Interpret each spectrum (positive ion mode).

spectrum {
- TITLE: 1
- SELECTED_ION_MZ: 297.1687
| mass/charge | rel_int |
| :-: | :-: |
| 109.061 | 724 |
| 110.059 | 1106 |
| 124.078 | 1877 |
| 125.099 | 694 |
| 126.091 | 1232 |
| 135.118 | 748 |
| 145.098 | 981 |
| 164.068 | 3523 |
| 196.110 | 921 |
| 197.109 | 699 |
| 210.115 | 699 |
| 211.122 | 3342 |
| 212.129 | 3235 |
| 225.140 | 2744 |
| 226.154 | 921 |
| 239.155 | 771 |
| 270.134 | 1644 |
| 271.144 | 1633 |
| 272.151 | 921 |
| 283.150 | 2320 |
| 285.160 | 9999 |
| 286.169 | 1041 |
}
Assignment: Fragments with one fitting formula: 126.091 C7H12NO+. Formula: undetermined. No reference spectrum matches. Eluted at 248 s.

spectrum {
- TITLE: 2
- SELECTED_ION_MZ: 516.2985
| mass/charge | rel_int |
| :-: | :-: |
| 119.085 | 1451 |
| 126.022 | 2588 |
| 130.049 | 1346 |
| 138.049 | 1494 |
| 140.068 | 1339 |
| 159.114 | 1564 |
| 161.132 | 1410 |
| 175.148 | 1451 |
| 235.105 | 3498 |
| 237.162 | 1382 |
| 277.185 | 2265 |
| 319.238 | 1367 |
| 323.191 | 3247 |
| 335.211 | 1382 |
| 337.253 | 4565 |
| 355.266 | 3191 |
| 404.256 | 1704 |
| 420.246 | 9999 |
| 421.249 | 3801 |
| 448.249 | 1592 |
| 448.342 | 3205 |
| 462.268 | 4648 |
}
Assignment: Composition C26H46NO7S+; not identified further. Eluted at 245 s.
Peak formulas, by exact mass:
119.085 C9H11+
126.022 C2H8NO3S+
138.049 C8H10S+•
161.132 C12H17+
175.148 C13H19+
277.185 C17H27NS+•
323.191 C18H29NO2S+•
337.253 C24H33O+
355.266 C21H39O2S+
404.256 C24H36O5+•

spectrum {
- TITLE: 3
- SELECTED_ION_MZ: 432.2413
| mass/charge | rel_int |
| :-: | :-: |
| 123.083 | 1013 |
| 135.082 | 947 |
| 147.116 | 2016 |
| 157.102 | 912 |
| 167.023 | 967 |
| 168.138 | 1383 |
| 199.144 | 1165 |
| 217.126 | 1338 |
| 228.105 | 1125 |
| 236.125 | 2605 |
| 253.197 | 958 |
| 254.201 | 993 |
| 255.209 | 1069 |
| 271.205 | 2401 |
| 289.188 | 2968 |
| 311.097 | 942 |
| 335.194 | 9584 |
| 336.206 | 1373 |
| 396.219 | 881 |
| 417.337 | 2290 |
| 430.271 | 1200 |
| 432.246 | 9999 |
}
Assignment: Fragments with one fitting formula: 168.138 C10H18NO+. Formula: undetermined. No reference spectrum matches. Eluted at 258 s.

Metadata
Organism or sample type: Mus musculus
MS platform: impact
Study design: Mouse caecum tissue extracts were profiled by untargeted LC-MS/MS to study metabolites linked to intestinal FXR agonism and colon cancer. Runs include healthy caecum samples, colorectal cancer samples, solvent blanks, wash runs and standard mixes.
Sample: extract: methanol-water (1:1); health: healthy; material: caecum tissue; method: C18 RP-UHPLC, Bruker Maxis Impact, positive ESI
Dataset: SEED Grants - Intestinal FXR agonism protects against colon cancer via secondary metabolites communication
